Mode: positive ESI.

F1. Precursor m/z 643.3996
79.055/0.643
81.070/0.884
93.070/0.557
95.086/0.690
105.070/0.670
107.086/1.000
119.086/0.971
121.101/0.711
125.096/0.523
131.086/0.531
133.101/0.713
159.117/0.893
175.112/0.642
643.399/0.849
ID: Tentative formulas, best first: C41H55O6+ (100% of fragment height). The first would be C41H54O6 as [M+H]+. If C41H55O6+: assigned ions: 175.112 C12H15O+, 159.117 C12H15+, 133.101 C10H13+, 131.086 C10H11+, 125.096 C8H13O+, 121.101 C9H13+, 119.086 C9H11+, 107.086 C8H11+, 105.070 C8H9+, 95.086 C7H11+, 93.070 C7H9+, 81.070 C6H9+, 79.055 C6H7+. It comes off at 11.4 min.

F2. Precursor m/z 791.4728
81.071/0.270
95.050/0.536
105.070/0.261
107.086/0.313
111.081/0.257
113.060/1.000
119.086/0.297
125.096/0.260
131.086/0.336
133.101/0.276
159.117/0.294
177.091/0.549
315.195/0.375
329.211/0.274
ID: Low-mass fragments fit 159.117 C12H15+, 133.101 C10H13+, 131.086 C10H11+, 125.096 C8H13O+, 119.086 C9H11+, 113.060 C6H9O2+, 111.081 C7H11O+, 107.086 C8H11+, 105.070 C8H9+, 95.050 C6H7O+. It comes off at 11.3 min.

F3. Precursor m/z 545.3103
79.055/0.180 "C6H7+"
83.050/0.163 "C5H7O+"
91.055/0.225 "C7H7+"
93.070/0.536 "C7H9+"
105.070/0.299 "C8H9+"
107.086/0.390 "C8H11+"
109.065/0.149 "C7H9O+"
121.101/0.741 "C9H13+"
131.086/0.368 "C10H11+"
149.096/0.550 "C10H13O+"
159.080/0.230 "C11H11O+"
163.112/0.153 "C11H15O+"
177.091/1.000 "C11H13O2+"
195.101/0.158 "C11H15O3+"
ID: Best ion formula, uncertain: C31H45O8+. It comes off at 11.4 min.

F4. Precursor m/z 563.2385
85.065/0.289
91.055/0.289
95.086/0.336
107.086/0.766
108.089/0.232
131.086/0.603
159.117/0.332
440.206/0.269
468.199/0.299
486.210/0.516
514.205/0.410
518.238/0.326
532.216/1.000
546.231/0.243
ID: Low-mass fragments fit 159.117 C12H15+, 131.086 C10H11+, 107.086 C8H11+, 95.086 C7H11+, 91.055 C7H7+. Commonly read as 91.055 (benzyl or tropylium), though other structures fit. It comes off at 11.5 min.

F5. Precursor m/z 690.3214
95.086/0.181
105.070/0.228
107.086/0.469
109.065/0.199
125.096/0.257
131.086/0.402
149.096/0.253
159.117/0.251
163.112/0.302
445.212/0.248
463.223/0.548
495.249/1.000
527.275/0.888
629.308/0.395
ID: Low-mass fragments fit 163.112 C11H15O+, 159.117 C12H15+, 149.096 C10H13O+, 131.086 C10H11+, 125.096 C8H13O+, 109.065 C7H9O+, 107.086 C8H11+, 105.070 C8H9+, 95.086 C7H11+. It comes off at 11.3 min.

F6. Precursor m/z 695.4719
81.070/0.579 "C6H9+"
93.070/0.529 "C7H9+"
95.086/0.792 "C7H11+"
107.086/1.000 "C8H11+"
109.101/0.710 "C8H13+"
119.086/0.516 "C9H11+"
121.101/0.653 "C9H13+"
123.081/0.511 "C8H11O+"
123.117/0.451 "C9H15+"
125.096/0.832 "C8H13O+"
133.101/0.610 "C10H13+"
135.081/0.458 "C9H11O+"
137.096/0.477 "C9H13O+"
159.117/0.548 "C12H15+"
ID: Best ion formula, uncertain: C39H67O10+. It comes off at 11.4 min.
Candidates for C39H66O10 [M+H]+, with the chance of each: CC1CC(C)C(O)(CO)OC1C1CC(C)C(C2(C)CCC(C3(C)CC(C)C4(OC(CC5CCC(C)C(C(C)C(=O)O)O5)CCC4C)O3)O2)O1 0.05 | COC1CC(CC2CCC(C)C(C(C)C(=O)O)O2)OC2(OC(C)(C3CCC(C)(C4OC(C5OC(O)C(C)CC5C)CC4C)O3)CC2C)C1C 0.05 | CC(=CC(C)C(=O)O)CCC(O)CC1CC(O)C(C)C2(O1)OC(C)(C1CCC(C)(C3OC(C4OC(CO)C(C)CC4C)CC3C)O1)CC2C 0.04 | none of these 0.86

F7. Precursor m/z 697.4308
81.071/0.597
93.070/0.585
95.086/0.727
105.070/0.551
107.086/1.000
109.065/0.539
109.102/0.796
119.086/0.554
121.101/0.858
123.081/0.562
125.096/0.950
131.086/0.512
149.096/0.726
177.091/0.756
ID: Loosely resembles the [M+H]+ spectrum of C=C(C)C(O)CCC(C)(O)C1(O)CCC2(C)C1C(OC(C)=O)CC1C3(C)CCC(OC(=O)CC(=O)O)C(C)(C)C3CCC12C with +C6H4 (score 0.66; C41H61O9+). Tentative formulas, best first: C41H61O9+ (91% of fragment height). The first would be C41H60O9 as [M+H]+. If C41H61O9+: fragment formulas: 177.091 C11H13O2+, 149.096 C10H13O+, 131.086 C10H11+, 125.096 C8H13O+, 123.081 C8H11O+, 121.101 C9H13+, 119.086 C9H11+, 109.102 C8H13+, 109.065 C7H9O+, 107.086 C8H11+, 105.070 C8H9+, 95.086 C7H11+, 93.070 C7H9+, 81.071 C6H9+. It comes off at 11.4 min.

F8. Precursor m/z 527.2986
79.055/0.336 "C6H7+"
81.070/0.593 "C6H9+"
91.055/0.300 "C7H7+"
93.070/0.661 "C7H9+"
105.070/0.449 "C8H9+"
107.086/0.539 "C8H11+"
109.065/0.689 "C7H9O+"
121.101/0.969 "C9H13+"
131.086/0.498 "C10H11+"
139.112/0.299 "C9H15O+"
149.096/0.645 "C10H13O+"
159.080/0.260 "C11H11O+"
169.086/0.408 "C9H13O3+"
177.091/1.000 "C11H13O2+"
ID: Best ion formula, uncertain: C31H43O7+. It comes off at 11.5 min.

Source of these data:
Organism or sample type: Streptomyces sp. 11-1-2
Mass spectrometer: Q Exactive
Preparation in this study: Agar plate cultures extracted with ethyl acetate, dried, redissolved in methanol; Vanquish UHPLC, C18 column, water/acetonitrile with formic acid gradient, Q Exactive Orbitrap, mixed polarity mode.
Sample metadata: genotype: wild type; material: agar culture ethyl acetate extract; strain: 11-1-2; time: 14 days; medium: yeast extract-malt extract-starch agar
Project: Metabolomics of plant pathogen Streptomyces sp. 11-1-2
